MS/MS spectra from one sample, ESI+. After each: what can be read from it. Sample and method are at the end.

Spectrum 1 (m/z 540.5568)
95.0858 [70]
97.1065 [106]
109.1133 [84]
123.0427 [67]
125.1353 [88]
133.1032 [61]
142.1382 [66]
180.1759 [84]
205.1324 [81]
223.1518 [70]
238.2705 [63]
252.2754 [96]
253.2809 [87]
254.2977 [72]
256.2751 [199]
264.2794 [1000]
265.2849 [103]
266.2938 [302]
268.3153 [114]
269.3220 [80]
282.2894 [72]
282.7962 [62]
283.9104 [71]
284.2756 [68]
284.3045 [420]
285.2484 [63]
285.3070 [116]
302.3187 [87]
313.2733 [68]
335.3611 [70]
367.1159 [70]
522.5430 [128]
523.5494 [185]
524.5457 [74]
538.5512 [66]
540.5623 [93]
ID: Losses from the precursor: H2O to 522.5430. Fragments with one fitting formula: 95.0858 C7H11+. No formula scored well. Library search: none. RT = 13.1 min

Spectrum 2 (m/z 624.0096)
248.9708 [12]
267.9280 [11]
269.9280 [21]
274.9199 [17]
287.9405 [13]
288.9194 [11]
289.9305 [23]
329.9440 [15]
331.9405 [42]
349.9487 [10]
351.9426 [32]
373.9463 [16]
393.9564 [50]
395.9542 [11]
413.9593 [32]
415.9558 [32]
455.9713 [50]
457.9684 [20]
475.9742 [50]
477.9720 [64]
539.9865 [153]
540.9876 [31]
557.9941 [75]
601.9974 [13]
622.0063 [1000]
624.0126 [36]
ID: Reads as inorganic or metal-containing ion. RT = 13.6 min

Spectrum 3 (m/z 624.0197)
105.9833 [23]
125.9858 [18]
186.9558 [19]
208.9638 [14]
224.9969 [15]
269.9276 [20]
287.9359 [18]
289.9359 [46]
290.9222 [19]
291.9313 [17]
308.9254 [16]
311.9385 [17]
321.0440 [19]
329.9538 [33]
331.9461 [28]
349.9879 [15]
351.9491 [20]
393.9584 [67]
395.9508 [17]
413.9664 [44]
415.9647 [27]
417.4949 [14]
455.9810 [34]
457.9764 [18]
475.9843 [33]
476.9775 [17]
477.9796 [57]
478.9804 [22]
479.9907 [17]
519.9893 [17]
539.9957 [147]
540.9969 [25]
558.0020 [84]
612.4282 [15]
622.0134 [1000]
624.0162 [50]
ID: Reads as inorganic or metal-containing ion. RT = 14.2 min

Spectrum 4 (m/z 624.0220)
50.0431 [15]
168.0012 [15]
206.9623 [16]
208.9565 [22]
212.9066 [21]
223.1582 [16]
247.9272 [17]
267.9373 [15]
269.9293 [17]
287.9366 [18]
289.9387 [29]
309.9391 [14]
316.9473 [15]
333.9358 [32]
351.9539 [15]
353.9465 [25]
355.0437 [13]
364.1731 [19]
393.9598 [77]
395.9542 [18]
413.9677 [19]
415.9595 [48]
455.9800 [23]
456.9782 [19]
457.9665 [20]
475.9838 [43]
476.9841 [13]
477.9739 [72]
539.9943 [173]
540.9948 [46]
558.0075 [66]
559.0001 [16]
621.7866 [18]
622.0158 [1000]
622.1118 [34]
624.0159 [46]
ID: Reads as inorganic or metal-containing ion. RT = 14.3 min

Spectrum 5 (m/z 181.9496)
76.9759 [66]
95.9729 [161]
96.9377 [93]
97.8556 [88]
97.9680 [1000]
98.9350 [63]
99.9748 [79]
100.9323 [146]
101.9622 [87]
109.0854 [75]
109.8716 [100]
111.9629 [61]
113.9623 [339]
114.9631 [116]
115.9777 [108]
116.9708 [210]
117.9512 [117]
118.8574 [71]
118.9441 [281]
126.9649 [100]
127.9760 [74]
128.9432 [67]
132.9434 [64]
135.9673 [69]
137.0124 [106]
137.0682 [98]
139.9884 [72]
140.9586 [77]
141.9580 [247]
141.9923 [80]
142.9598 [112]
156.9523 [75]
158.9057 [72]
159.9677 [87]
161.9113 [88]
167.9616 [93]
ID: Reads as inorganic or metal-containing ion. This scan alone may not settle the call. RT = 16.6 min

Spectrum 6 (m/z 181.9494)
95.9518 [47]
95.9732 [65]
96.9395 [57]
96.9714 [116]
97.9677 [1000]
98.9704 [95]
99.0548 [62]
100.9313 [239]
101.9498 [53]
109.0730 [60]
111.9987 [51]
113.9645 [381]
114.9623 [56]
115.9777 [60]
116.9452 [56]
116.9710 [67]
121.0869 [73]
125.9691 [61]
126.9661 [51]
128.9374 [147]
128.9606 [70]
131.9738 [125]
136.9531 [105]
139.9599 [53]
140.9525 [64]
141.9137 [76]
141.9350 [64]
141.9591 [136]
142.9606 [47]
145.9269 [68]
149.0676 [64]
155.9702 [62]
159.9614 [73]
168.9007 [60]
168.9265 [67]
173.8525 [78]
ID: Reads as inorganic or metal-containing ion. RT = 16.7 min

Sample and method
Species: Homo sapiens
Mass spectrometer: maXis
Preparation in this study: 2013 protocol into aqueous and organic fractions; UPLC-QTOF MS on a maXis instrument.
Sample: material: gastrointestinal mucosal biopsy or stool; method: organic extract, maXis
Data set: Human dataset
MassIVE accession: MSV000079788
